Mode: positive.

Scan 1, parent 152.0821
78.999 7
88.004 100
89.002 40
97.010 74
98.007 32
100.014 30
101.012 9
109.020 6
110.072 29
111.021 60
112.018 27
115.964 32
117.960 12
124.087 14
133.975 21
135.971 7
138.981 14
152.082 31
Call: Ion formula probably C7H10N3O+. A better scan would help confirm this. Some main peaks are unassigned, so the spectrum may be mixed. Retention time: 6.6 min.

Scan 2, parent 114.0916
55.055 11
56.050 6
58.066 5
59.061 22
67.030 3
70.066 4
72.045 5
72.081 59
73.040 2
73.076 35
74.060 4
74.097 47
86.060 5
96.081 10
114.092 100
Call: Likely formula C6H11NO ([M+H]+, ion C6H12NO+). Retention time: 6.7 min.
Peak assignments: 114.092 precursor | 96.081 C6H10N+ | 86.060 C4H8NO+ | 74.060 C3H8NO+ | 72.081 C4H10N+ | 72.045 C3H6NO+ | 70.066 C4H8N+ | 58.066 C3H8N+ | 56.050 C3H6N+ | 55.055 C4H7+

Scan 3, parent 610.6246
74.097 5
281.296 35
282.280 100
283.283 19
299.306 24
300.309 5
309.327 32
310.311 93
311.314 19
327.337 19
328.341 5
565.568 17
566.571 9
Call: Ion formula probably C38H80N3O2+. Another ion of the same compound would help confirm this. Retention time: 6.7 min.
Peak assignments: 565.568 C36H73N2O2+ | 327.337 C20H43N2O+ | 310.311 C20H40NO+ | 309.327 C20H41N2+ | 299.306 C18H39N2O+ | 282.280 C18H36NO+ | 281.296 C18H37N2+ | 74.097 C4H12N+

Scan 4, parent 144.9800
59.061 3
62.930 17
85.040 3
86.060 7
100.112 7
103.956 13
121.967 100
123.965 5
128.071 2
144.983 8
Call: Not annotated. Retention time: 6.7 min.

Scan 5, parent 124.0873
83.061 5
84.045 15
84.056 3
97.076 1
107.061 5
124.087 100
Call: Ion formula probably C6H10N3+. Retention time: 6.7 min.

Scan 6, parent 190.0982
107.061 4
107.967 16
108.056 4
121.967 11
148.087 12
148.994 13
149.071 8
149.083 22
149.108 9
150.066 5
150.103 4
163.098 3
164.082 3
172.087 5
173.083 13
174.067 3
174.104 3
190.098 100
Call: Ion formula probably C10H12N3O+. This spectrum alone may not be enough to confirm it. Retention time: 6.7 min.

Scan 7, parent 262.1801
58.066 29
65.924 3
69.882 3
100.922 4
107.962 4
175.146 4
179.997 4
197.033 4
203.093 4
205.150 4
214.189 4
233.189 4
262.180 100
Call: Ion formula probably C16H24NO2+. Retention time: 6.7 min.

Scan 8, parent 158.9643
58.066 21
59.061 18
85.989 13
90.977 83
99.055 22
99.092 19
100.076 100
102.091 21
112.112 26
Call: No confident match or formula. Retention time: 6.7 min.

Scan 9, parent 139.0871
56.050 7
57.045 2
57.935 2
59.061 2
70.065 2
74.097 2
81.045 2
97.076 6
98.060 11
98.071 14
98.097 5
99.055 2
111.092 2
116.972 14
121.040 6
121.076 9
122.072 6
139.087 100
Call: Ion formula probably C7H11N2O+. Retention time: 6.7 min.

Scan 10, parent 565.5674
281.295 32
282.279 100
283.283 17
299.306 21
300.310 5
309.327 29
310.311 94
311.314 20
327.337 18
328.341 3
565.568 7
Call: [M+H]+ of C36H72N2O2; probably N-[2-(hexadecanoylamino)ethyl]octadecanamide, CCCCCCCCCCCCCCCCCC(=O)NCCNC(=O)CCCCCCCCCCCCCCC or a near isomer. Class: Fatty Acyls. Retention time: 6.7 min.
Peak assignments: 565.568 precursor | 327.337 C20H43N2O+ | 310.311 C20H40NO+ | 309.327 C20H41N2+ | 299.306 C18H39N2O+ | 282.279 C18H36NO+ | 281.295 C18H37N2+
Possible structures for C36H72N2O2 [M+H]+ (probability): N-[2-(hexadecanoylamino)ethyl]octadecanamide, CCCCCCCCCCCCCCCCCC(=O)NCCNC(=O)CCCCCCCCCCCCCCC 0.73 | other 0.27

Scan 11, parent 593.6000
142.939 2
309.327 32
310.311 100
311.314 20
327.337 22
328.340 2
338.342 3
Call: [M+H]+ of C38H76N2O2; probably CCCCCCCCCCCCCCCCCC(=O)NCCNC(=O)CCCCCCCCCCCCCCCCC or a near isomer. Class: Fatty Acyls. Retention time: 6.8 min.
Peak assignments: 327.337 C20H43N2O+ | 310.311 C20H40NO+ | 309.327 C20H41N2+
Possible structures for C38H76N2O2 [M+H]+ (probability): CCCCCCCCCCCCCCCCCC(=O)NCCNC(=O)CCCCCCCCCCCCCCCCC 0.75 | other 0.25

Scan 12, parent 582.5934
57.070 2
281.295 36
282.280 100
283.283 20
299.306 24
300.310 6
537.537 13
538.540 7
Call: [M+NH4]+ of C36H72N2O2; probably N-[2-(hexadecanoylamino)ethyl]octadecanamide, CCCCCCCCCCCCCCCCCC(=O)NCCNC(=O)CCCCCCCCCCCCCCC or a near isomer. Retention time: 6.8 min.
Peak assignments: 537.537 C34H69N2O2+ | 299.306 C18H39N2O+ | 282.280 C18H36NO+ | 281.295 C18H37N2+
Possible structures for C36H72N2O2 [M+NH4]+ (probability): N-[2-(hexadecanoylamino)ethyl]octadecanamide, CCCCCCCCCCCCCCCCCC(=O)NCCNC(=O)CCCCCCCCCCCCCCC 0.71 | other 0.29

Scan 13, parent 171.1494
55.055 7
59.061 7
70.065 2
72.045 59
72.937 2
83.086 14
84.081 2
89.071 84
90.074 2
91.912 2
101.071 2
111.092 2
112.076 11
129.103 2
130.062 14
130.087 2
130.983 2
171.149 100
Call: Likely formula C9H18N2O ([M+H]+, ion C9H19N2O+). Retention time: 6.8 min.
Peak assignments: 171.149 precursor | 112.076 C6H10NO+ | 89.071 C3H9N2O+ | 83.086 C6H11+ | 72.045 C3H6NO+ | 59.061 C2H7N2+ | 55.055 C4H7+
Possible structures for C9H18N2O [M+H]+ (probability): 3-Cyclohexyl-1,1-dimethylurea, CN(C)C(=O)NC1CCCCC1 0.27 | other 0.73

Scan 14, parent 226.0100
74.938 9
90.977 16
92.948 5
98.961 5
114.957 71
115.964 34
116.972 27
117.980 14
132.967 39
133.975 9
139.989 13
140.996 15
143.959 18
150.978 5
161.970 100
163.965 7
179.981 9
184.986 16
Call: Likely inorganic or metal-containing ion. Retention time: 6.8 min.

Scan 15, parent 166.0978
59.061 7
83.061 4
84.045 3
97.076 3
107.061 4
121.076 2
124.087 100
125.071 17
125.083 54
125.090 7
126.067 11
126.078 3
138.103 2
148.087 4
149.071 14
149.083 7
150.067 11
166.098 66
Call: Likely formula C8H11N3O ([M+H]+, ion C8H12N3O+). Retention time: 6.8 min.
Peak assignments: 166.098 precursor | 150.067 C7H8N3O+ | 149.071 C8H9N2O+ | 148.087 C8H10N3+ | 126.067 C5H8N3O+ | 125.071 C6H9N2O+ | 124.087 C6H10N3+ | 83.061 C4H7N2+ | 59.061 C2H7N2+
Possible structures for C8H11N3O [M+H]+ (probability): N-(2,5-dimethylpyrimidin-4-yl)acetamide, CC(=O)Nc1nc(C)ncc1C (in silico) 0.09 | CC(=O)Nc1cnc(C)nc1C (in silico) 0.04 | CC(=O)Nc1nc(C)cnc1C (in silico) 0.04 | other 0.83

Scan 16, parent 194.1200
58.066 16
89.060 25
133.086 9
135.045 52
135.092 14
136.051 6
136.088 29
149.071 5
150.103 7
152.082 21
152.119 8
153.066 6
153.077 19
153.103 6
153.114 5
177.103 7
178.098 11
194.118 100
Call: Fragments with one fitting formula: 89.060 C4H9O2+, 58.066 C3H8N+. Commonly read as 89.060 (polyethylene glycol unit), though other structures fit. Retention time: 6.8 min.

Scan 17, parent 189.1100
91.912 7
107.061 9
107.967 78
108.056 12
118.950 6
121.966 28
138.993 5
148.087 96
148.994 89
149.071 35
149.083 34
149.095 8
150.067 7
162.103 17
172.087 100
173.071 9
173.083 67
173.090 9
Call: Fragments with one fitting formula: 108.056 C5H6N3+, 107.061 C6H7N2+. Retention time: 6.8 min.

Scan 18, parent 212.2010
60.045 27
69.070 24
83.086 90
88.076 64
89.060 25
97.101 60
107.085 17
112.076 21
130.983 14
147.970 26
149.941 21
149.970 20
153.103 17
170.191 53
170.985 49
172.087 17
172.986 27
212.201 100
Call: Ion formula C13H26NO+; adduct and structure open. A better scan would help confirm this. Retention time: 6.8 min.
Peak assignments: 212.201 precursor | 170.191 C11H24N+ | 112.076 C6H10NO+ | 107.085 C8H11+ | 97.101 C7H13+ | 88.076 C4H10NO+ | 83.086 C6H11+ | 69.070 C5H9+ | 60.045 C2H6NO+

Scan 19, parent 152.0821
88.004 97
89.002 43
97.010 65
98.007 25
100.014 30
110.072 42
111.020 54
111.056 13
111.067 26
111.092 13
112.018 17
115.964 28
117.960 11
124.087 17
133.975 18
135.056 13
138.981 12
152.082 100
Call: Ion formula probably C7H10N3O+. A better scan would help confirm this. Retention time: 6.8 min.

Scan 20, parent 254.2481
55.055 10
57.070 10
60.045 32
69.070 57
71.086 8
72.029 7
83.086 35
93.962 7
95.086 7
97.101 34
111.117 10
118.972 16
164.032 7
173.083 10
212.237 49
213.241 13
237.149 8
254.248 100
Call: Likely formula C16H31NO ([M+H]+, ion C16H32NO+). Retention time: 6.8 min.
Peak assignments: 254.248 precursor | 212.237 C14H30N+ | 111.117 C8H15+ | 97.101 C7H13+ | 95.086 C7H11+ | 83.086 C6H11+ | 71.086 C5H11+ | 69.070 C5H9+ | 60.045 C2H6NO+ | 57.070 C4H9+ | 55.055 C4H7+

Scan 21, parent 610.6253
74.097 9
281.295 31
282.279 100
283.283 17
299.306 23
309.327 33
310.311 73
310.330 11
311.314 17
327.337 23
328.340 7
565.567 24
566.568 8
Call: Ion formula probably C38H80N3O2+. Another ion of the same compound would help confirm this. Retention time: 6.8 min.
Peak assignments: 565.567 C36H73N2O2+ | 327.337 C20H43N2O+ | 310.311 C20H40NO+ | 309.327 C20H41N2+ | 299.306 C18H39N2O+ | 282.279 C18H36NO+ | 281.295 C18H37N2+ | 74.097 C4H12N+

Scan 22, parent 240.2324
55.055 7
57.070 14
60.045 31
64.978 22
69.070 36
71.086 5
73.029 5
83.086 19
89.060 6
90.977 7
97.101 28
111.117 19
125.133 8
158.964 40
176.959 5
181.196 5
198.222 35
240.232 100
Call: Ion formula C15H30NO+; adduct and structure open. Retention time: 6.9 min.
Peak assignments: 240.232 precursor | 198.222 C13H28N+ | 181.196 C13H25+ | 125.133 C9H17+ | 111.117 C8H15+ | 97.101 C7H13+ | 83.086 C6H11+ | 71.086 C5H11+ | 69.070 C5H9+ | 60.045 C2H6NO+ | 57.070 C4H9+ | 55.055 C4H7+

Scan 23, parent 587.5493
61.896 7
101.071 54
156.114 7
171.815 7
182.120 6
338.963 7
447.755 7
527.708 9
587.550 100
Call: [M+Na]+ of C36H72N2O2; a weak lead is N-[2-(hexadecanoylamino)ethyl]octadecanamide, CCCCCCCCCCCCCCCCCC(=O)NCCNC(=O)CCCCCCCCCCCCCCC or something close to it. Another ion of the same compound would help confirm this. Retention time: 6.9 min.
Peak assignments: 587.550 precursor | 101.071 C4H9N2O+

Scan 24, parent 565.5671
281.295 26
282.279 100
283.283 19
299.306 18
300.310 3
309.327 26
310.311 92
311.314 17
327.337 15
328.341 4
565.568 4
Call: [M+H]+ of C36H72N2O2; probably N-[2-(hexadecanoylamino)ethyl]octadecanamide, CCCCCCCCCCCCCCCCCC(=O)NCCNC(=O)CCCCCCCCCCCCCCC or a near isomer. Class: Fatty Acyls. Retention time: 6.9 min.
Peak assignments: 565.568 precursor | 327.337 C20H43N2O+ | 310.311 C20H40NO+ | 309.327 C20H41N2+ | 299.306 C18H39N2O+ | 282.279 C18H36NO+ | 281.295 C18H37N2+
Possible structures for C36H72N2O2 [M+H]+ (probability): N-[2-(hexadecanoylamino)ethyl]octadecanamide, CCCCCCCCCCCCCCCCCC(=O)NCCNC(=O)CCCCCCCCCCCCCCC 0.73 | other 0.27

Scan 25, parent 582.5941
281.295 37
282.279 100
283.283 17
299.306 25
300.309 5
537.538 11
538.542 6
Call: [M+NH4]+ of C36H72N2O2; probably N-[2-(hexadecanoylamino)ethyl]octadecanamide, CCCCCCCCCCCCCCCCCC(=O)NCCNC(=O)CCCCCCCCCCCCCCC or a near isomer. Retention time: 6.9 min.
Peak assignments: 537.538 C34H69N2O2+ | 299.306 C18H39N2O+ | 282.279 C18H36NO+ | 281.295 C18H37N2+
Possible structures for C36H72N2O2 [M+NH4]+ (probability): N-[2-(hexadecanoylamino)ethyl]octadecanamide, CCCCCCCCCCCCCCCCCC(=O)NCCNC(=O)CCCCCCCCCCCCCCC 0.72 | other 0.28

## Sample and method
Source: Mus musculus
Mass spectrometer: Q Exactive
Sample: time: 10 weeks; material: blood plasma
Project: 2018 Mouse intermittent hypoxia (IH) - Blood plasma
